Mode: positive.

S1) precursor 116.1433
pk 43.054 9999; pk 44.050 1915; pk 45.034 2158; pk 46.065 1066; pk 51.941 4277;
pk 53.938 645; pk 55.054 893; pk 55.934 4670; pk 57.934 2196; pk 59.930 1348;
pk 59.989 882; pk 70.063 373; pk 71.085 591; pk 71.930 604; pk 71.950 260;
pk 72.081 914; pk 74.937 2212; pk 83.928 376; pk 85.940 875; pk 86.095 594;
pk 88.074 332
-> Main product ions: 72.081 C4H10N+, 46.065 C2H8N+, 44.050 C2H6N+, 43.054 C3H7+. Ion C7H18N+, likely [M+H]+ of C7H17N; structure open. Much of the strong signal is not assigned to this ion.

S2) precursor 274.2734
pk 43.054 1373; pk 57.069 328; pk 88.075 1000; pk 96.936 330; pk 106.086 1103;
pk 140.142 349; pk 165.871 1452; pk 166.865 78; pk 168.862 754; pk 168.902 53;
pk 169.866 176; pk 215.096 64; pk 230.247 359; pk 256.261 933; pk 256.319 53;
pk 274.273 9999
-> Precursor loses H2O to 256.261. Fragments: 256.261 C16H34NO+, 106.086 C4H12NO2+, 88.075 C4H10NO+, 43.054 C3H7+. The ion is C16H36NO2+. Class: Organonitrogen compounds.

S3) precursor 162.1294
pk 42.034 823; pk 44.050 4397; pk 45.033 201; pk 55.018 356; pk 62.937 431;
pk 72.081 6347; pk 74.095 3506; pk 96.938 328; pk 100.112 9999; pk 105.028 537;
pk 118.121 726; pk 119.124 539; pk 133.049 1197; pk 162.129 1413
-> Fragments with one fitting formula: 100.112 C6H14N+, 72.081 C4H10N+, 44.050 C2H6N+.

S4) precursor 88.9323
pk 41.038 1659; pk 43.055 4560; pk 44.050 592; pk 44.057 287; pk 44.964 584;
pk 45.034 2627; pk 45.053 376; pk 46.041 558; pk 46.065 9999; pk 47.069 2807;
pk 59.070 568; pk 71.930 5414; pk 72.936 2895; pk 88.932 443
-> Probably not a sample metabolite as such: iron adduct ion, FeHO2+.

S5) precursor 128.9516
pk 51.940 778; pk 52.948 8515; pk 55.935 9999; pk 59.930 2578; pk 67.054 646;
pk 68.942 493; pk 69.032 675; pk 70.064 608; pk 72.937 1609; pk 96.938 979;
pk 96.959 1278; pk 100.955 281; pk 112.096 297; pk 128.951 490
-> Reads as inorganic or metal-containing ion.

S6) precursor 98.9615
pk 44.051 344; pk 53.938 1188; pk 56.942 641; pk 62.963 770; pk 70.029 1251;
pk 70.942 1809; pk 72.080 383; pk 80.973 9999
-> Reads as inorganic or metal-containing ion.

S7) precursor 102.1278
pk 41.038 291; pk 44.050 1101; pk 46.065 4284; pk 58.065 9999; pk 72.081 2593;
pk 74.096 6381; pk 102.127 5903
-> Precursor loses C2H4 to 74.096, C4H8 to 46.065. Likely Triethylamine, CCN(CC)CC (C6H15N, [M+H]+). Class: Organonitrogen compounds.
Structure candidates for C6H15N [M+H]+, most likely first: Triethylamine, CCN(CC)CC, p=0.80 | none of these, p=0.20

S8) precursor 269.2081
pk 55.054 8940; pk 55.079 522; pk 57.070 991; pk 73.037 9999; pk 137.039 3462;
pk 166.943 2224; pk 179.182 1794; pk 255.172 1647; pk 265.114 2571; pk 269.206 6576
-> Fragments with one fitting formula: 57.070 C4H9+, 55.054 C4H7+.

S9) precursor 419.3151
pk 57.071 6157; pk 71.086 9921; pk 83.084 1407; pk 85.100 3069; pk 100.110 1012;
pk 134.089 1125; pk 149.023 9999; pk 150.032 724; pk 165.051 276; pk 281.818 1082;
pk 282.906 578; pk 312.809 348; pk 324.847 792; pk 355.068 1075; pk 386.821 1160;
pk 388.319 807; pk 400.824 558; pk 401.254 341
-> Tentative composition C26H43O4+. This spectrum alone may not be enough to confirm it.

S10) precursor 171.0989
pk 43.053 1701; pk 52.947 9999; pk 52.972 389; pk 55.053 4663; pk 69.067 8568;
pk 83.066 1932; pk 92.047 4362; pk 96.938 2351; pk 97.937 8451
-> Fragments with one fitting formula: 55.053 C4H7+, 43.053 C3H7+.

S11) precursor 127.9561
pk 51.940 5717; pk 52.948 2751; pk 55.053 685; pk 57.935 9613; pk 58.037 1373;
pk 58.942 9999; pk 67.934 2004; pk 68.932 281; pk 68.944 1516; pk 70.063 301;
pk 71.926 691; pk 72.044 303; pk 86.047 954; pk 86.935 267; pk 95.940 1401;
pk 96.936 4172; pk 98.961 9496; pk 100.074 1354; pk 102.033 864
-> Reads as inorganic or metal-containing ion.

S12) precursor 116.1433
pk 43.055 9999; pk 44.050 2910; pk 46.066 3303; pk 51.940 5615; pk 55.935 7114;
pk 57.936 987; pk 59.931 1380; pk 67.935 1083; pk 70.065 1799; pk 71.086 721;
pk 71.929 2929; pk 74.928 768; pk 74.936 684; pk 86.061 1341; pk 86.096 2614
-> Fragment formulas: 86.096 C5H12N+, 71.086 C5H11+, 46.066 C2H8N+, 44.050 C2H6N+, 43.055 C3H7+. Ion C7H18N+, likely [M+H]+ of C7H17N; structure open. Much of the strong signal is not assigned to this ion.

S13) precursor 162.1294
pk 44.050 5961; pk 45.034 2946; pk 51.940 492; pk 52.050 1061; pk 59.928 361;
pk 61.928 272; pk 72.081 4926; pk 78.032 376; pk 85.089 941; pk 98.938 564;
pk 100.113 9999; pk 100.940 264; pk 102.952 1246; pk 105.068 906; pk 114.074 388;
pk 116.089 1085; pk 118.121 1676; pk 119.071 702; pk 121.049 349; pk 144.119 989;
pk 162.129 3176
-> Fragments with one fitting formula: 44.050 C2H6N+.

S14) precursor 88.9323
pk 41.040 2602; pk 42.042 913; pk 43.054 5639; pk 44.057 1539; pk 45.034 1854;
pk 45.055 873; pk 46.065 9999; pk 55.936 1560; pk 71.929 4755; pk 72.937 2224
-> Probably not a sample metabolite as such: iron adduct ion, FeHO2+.

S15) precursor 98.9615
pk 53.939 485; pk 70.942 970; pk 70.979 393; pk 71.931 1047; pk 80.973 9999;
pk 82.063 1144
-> Reads as inorganic or metal-containing ion.

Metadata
Species: Homo sapiens
Mass spectrometer: 6545 Q-TOF LC/MS
Dataset: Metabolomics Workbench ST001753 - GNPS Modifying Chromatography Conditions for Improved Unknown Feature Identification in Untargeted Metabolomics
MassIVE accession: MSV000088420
